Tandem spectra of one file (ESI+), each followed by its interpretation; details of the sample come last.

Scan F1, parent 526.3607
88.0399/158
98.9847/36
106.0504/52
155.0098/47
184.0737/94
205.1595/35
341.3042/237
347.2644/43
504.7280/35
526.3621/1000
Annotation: By mass alone: 106.0504 C3H8NO3+, 88.0399 C3H6NO2+. No formula scored well. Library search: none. Eluted at 6.7 min.

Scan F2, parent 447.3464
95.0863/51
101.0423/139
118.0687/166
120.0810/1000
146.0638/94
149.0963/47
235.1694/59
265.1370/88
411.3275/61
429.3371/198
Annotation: Neutral losses: H2O to 429.3371. By mass alone: 120.0810 C8H10N+, 95.0863 C7H11+. Often a marker: 120.0810 (phenylalanine immonium); isomers are possible. No formula scored well. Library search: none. Eluted at 6.8 min.

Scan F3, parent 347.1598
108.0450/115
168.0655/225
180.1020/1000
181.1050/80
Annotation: Ranked ion formulas (unconfirmed): C18H23N2O5+, score 0.77. If right, neutral C18H22N2O5, [M+H]+. If C18H23N2O5+: peaks explained: 180.1020 C10H14NO2+, 168.0655 C8H10NO3+, 108.0450 C6H6NO+. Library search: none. Eluted at 5.0 min.

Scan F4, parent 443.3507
57.0708/298 C4H9+
81.0705/179 C6H9+
89.0603/1000
95.0861/186 C7H11+
145.1226/326 C8H17O2+
149.0960/820 C10H13O+
165.0908/141 C10H13O2+
425.2651/143
425.3428/172 C29H45O2+ loss of H2O
443.3506/254 precursor
Annotation: Ion formula probably C29H47O3+. This scan alone may not settle the call. Eluted at 6.5 min.

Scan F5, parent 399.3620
69.0707/116 C5H9+
95.0860/179 C7H11+
97.1015/141 C7H13+
109.1014/136 C8H13+
123.1169/156 C9H15+
135.1172/108 C10H15+
147.1169/156 C11H15+
173.1330/146 C13H17+
381.3509/248
399.3626/1000 precursor
Annotation: The ion is C28H47O+. Class: Steroids and steroid derivatives. Eluted at 8.8 min.

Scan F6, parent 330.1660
96.0450/269 C5H6NO+
120.0448/135 C7H6NO+
138.0553/210 C7H8NO2+
153.0660/234 C7H9N2O2+
170.0930/188 C7H12N3O2+
182.0815/1000 C9H12NO3+
195.0764/203 C9H11N2O3+
211.1078/166 C10H15N2O3+
212.1035/176 C9H14N3O3+
221.0924/243 C11H13N2O3+
Annotation: C14H24N3O6+; most likely C14H23N3O6 as [M+H]+. No structure assigned. This scan alone may not settle the call. Eluted at 0.4 min.
Possible structures for C14H23N3O6 [M+H]+ (probability): Asp-Pro-Val, CC(C)C(NC(=O)C1CCCN1C(=O)C(N)CC(=O)O)C(=O)O 0.41 | other 0.59

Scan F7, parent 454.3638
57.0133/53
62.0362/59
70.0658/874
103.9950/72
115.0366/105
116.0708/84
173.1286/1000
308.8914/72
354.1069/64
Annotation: Ranked ion formulas (unconfirmed): C25H48N3O4+, score 0.56. If right, neutral C25H47N3O4, [M+H]+. If C25H48N3O4+: peaks explained: 173.1286 C8H17N2O2+, 116.0708 C5H10NO2+, 70.0658 C4H8N+. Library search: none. Eluted at 6.6 min.

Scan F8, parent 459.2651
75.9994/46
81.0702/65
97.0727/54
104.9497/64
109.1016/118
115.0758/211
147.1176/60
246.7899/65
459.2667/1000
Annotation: By mass alone: 147.1176 C11H15+, 115.0758 C6H11O2+, 109.1016 C8H13+, 81.0702 C6H9+. No formula scored well. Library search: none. Eluted at 6.2 min.

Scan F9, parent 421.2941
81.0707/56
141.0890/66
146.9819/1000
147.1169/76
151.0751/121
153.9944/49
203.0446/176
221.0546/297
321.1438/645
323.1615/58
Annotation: Ion formula probably C25H41O5+. Another ion of the same compound would help confirm this. Much of the strong signal is not assigned to this ion. Eluted at 6.5 min.

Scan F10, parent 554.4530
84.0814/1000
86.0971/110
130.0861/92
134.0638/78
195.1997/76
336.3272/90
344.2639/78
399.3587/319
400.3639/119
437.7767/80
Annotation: By mass alone: 86.0971 C5H12N+, 84.0814 C5H10N+. Often a marker: 84.0814 (lysine or pipecolate immonium); isomers are possible. Ranked ion formulas (unconfirmed): C31H60N3O5+, score 0.19. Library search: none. Eluted at 7.6 min.

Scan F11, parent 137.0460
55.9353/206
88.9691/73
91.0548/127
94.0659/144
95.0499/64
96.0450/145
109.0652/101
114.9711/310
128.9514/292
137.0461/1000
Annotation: Ion formula probably C5H5N4O+. This spectrum alone may not be enough to confirm it. Eluted at 0.8 min.

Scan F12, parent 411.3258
95.0859/250 C7H11+
109.1017/337 C8H13+
159.0808/233 C11H11O+
173.0959/216 C12H13O+
200.7767/204
285.2221/429 C20H29O+
293.1071/200
294.2591/196
369.4115/194
411.3279/1000 precursor
Annotation: Ion formula probably C28H43O2+. Eluted at 7.5 min.
Possible structures (probability): CC(C)C(C)C=CC(C)C1CCC2=C3C(=O)C=C4CC(O)CCC4(C)C3CCC21C as [M+H]+ 0.10 | 5beta,6beta-epoxy-ergosta-8(14),22-diene-3beta,7beta-diol, CC(C)C(C)C=CC(C)C1CCC2=C3C(O)C4OC45CC(O)CCC5(C)C3CCC21C as [M+H-H2O]+ 0.06 | CC(C)C(C)C=CC(C)C1CCC2C3=CC(=O)C4(O)CC=CCC4(C)C3CCC21C as [M+H]+ 0.04 | other 0.80

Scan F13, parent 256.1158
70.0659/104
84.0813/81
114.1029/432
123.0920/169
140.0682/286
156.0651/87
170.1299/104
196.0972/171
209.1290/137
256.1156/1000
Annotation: Ion formula probably C10H19NNaO5+. Another ion of the same compound would help confirm this. Eluted at 0.6 min.

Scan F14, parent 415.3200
81.0705/323 C6H9+
93.0704/243 C7H9+
95.0861/405 C7H11+
107.0857/235 C8H11+
109.1016/217 C8H13+
147.1166/234 C11H15+
159.1172/175 C12H15+
161.1325/313 C12H17+
397.3145/421
415.3242/1000 precursor
Annotation: The ion is C27H43O3+. Eluted at 5.0 min.

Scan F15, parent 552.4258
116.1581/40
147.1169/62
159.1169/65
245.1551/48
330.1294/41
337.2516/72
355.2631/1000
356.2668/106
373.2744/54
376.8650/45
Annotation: By mass alone: 159.1169 C12H15+, 147.1169 C11H15+. No formula scored well. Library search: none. Eluted at 7.4 min.

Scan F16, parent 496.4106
70.0659/1000 C4H8N+
104.1073/105 C5H14NO+
155.0102/62
294.2784/123
322.2742/90 C20H36NO2+
454.3386/32
478.4012/118 C28H52N3O3+ loss of H2O
479.4021/36
Annotation: Ion formula probably C28H54N3O4+. Eluted at 7.5 min.

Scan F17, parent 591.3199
134.0964/379 C9H12N+
140.0687/83
180.1020/826 C10H14NO2+
243.1490/182 C15H19N2O+
257.1645/1000
347.1602/323 C18H23N2O5+
362.2258/94
Annotation: C33H43N4O6+; most likely C33H42N4O6 as [M+H]+. No structure assigned. Class: Tetrapyrroles and derivatives. Eluted at 5.4 min.

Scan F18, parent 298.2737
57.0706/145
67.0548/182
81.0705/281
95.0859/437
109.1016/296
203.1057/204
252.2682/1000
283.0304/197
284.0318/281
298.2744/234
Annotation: The ion is C18H36NO2+. Eluted at 5.9 min.

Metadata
Organism or sample type: Rattus norvegicus
Acquired on: Q Exactive
Time: time point 4
Material: feces
Sleep: ad libitum
Extract: methanol-water methanol-water (1:1)
Latitude and longitude as deposited: 42.06 N, 87.67 W
Method: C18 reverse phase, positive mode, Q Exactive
Strain: Sprague Dawley
Treatment: prebiotic diet (GOS and polydextrose)
Study: ONR Primary - Stool and Plasma
Keywords: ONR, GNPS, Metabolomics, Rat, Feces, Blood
